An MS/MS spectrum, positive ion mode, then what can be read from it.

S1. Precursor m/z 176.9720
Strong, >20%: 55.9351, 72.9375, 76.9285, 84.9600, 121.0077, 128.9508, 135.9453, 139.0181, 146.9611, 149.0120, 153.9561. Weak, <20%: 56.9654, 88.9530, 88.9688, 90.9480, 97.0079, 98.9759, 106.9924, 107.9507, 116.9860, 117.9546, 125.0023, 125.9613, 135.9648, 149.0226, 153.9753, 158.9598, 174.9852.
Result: Reads as inorganic or metal-containing ion. Estimated probability 0.80. RT = 87 s

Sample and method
MS platform: Q Exactive Plus
Preparation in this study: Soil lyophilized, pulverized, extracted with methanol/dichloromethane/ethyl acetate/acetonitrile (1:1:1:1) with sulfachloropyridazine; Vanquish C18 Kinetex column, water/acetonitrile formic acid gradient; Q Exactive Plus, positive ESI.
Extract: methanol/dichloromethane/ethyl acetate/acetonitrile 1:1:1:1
Setting: city: Hummelstown
State: PA
Material: backyard soil
Method: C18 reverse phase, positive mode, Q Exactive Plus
Title: Universtiy of Oklahoma USA soils 2019
Keywords: soil, citizen science
Accession: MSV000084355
